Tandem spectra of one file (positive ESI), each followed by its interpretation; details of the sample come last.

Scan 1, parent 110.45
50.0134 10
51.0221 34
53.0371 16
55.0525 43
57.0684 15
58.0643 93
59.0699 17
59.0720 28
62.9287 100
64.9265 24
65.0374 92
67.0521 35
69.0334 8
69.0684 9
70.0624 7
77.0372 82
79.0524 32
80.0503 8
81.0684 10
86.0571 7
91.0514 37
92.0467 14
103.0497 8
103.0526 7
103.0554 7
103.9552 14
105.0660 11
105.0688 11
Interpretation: Formula: undetermined. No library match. It comes off at 6.9 min.

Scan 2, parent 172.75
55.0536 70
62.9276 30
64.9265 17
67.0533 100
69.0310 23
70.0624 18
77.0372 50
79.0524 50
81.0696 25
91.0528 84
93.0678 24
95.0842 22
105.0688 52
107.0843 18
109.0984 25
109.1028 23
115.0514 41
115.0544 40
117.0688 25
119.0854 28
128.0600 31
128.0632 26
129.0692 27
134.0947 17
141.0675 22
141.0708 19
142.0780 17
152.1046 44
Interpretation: Formula: undetermined. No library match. It comes off at 6.9 min.

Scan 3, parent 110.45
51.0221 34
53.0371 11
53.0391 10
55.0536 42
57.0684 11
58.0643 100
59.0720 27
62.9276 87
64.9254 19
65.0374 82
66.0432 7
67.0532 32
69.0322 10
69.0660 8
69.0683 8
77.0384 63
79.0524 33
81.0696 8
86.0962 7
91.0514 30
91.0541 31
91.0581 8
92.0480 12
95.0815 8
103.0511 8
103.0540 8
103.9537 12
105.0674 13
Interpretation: Formula: undetermined. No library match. It comes off at 6.9 min.

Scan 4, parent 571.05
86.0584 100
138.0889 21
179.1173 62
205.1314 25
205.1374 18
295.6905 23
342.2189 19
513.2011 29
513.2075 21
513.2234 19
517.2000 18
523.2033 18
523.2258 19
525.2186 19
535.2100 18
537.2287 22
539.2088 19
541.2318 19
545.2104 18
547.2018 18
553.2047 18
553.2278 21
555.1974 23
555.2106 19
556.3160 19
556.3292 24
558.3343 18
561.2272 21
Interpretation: Likely inorganic or metal-containing ion. This scan alone may not settle the call. It comes off at 6.9 min.

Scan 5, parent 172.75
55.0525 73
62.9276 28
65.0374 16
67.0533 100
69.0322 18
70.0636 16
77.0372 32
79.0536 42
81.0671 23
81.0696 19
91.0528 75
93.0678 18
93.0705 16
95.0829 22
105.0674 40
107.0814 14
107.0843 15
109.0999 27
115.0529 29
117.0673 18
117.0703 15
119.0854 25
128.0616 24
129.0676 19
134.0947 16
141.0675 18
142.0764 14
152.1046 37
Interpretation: Formula: undetermined. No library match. It comes off at 6.9 min.

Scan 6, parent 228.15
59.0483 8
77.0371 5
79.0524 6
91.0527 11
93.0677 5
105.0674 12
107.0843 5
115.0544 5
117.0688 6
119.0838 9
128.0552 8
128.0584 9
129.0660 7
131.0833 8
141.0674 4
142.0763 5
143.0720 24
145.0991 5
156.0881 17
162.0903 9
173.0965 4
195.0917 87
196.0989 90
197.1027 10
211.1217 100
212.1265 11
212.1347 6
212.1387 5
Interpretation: By mass alone: 115.0544 C9H7+. Formula: undetermined. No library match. It comes off at 7.0 min.

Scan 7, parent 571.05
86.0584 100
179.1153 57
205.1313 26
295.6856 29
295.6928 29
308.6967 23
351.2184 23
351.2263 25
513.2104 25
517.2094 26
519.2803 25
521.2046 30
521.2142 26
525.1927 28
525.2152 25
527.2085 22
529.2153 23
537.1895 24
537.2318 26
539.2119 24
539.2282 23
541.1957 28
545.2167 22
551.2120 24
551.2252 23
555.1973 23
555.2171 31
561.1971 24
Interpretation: Likely inorganic or metal-containing ion. This scan alone may not settle the call. It comes off at 7.0 min.

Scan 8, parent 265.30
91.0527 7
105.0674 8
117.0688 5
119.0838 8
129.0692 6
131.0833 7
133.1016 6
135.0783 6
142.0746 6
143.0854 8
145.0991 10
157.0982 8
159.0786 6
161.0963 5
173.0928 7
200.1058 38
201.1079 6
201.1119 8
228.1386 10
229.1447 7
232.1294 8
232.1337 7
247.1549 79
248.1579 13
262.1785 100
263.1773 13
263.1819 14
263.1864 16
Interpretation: Formula: undetermined. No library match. It comes off at 7.0 min.

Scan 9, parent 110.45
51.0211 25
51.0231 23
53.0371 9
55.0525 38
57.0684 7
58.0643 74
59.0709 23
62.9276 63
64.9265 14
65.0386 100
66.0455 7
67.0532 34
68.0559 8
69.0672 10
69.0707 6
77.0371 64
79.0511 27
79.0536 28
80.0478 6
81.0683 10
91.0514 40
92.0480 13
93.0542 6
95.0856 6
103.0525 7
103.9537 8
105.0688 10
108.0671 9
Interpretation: Formula: undetermined. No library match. It comes off at 7.0 min.

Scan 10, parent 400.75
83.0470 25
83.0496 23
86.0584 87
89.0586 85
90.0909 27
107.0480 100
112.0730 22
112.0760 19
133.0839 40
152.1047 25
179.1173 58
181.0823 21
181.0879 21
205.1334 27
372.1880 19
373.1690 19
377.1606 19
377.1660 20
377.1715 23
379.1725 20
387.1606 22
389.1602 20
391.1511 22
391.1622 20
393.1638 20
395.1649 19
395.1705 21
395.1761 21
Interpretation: By mass alone: 112.0760 C6H10NO+, 83.0496 C5H7O+. Formula: undetermined. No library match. It comes off at 6.9 min.

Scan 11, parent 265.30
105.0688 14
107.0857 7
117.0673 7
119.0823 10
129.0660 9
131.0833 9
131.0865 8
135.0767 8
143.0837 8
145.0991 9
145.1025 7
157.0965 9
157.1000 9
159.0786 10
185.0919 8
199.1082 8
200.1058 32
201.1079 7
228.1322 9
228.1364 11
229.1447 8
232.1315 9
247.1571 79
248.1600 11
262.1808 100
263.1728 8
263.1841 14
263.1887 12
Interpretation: Formula: undetermined. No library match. It comes off at 6.9 min.

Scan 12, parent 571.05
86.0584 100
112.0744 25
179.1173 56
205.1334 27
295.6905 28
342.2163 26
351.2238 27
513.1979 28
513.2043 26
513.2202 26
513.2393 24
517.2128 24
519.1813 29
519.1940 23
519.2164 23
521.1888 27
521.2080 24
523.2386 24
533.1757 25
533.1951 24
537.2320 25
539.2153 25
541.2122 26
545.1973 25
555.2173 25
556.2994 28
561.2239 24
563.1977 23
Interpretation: Likely inorganic or metal-containing ion. This scan alone may not settle the call. It comes off at 6.9 min.

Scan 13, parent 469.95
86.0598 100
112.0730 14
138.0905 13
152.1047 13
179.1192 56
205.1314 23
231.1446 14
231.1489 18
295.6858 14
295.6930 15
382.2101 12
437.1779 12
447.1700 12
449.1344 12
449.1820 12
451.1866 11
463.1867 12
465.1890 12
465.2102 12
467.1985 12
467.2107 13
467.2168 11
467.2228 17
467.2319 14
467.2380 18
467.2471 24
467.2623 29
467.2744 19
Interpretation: By mass alone: 86.0598 C4H8NO+. Formula: undetermined. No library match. It comes off at 6.9 min.

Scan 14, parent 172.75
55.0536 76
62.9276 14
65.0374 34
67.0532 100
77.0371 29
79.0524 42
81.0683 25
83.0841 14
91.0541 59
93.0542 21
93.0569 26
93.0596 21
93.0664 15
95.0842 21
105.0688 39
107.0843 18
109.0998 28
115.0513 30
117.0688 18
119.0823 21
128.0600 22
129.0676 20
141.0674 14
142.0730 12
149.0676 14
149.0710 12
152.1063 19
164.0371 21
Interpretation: Formula: undetermined. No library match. It comes off at 7.0 min.

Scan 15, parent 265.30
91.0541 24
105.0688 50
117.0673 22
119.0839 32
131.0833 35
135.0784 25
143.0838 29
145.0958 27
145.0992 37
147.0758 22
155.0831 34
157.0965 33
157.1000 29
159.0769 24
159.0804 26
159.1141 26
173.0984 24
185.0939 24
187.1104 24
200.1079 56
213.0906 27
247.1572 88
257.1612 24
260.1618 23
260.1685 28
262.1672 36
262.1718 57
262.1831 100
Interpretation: Formula: undetermined. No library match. It comes off at 6.9 min.

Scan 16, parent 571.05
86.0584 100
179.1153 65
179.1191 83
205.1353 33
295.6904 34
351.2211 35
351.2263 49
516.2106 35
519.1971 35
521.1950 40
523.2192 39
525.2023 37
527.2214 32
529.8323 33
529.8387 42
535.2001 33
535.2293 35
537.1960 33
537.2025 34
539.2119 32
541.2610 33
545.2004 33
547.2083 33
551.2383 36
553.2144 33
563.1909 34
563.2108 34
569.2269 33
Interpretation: Likely inorganic or metal-containing ion. This scan alone may not settle the call. It comes off at 7.0 min.

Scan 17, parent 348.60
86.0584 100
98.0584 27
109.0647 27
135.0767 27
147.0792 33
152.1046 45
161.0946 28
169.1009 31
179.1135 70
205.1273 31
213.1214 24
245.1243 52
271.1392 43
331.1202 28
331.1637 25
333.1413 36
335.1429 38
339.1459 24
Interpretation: By mass alone: 109.0647 C7H9O+. Formula: undetermined. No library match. It comes off at 6.9 min.

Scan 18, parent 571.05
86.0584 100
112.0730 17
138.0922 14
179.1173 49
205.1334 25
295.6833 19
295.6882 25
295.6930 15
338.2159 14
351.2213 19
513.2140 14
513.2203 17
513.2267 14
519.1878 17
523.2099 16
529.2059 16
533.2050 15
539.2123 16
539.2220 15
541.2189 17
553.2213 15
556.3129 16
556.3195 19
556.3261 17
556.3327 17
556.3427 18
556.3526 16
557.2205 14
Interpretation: Likely inorganic or metal-containing ion. This scan alone may not settle the call. It comes off at 6.9 min.

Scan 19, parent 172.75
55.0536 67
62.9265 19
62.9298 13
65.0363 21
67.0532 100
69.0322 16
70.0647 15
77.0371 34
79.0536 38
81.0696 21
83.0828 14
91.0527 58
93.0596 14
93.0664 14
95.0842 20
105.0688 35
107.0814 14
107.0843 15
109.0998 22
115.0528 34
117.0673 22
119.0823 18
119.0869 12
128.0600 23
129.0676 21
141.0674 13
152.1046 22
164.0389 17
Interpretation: Formula: undetermined. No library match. It comes off at 6.9 min.

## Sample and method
Species named by the depositors: Water
Sample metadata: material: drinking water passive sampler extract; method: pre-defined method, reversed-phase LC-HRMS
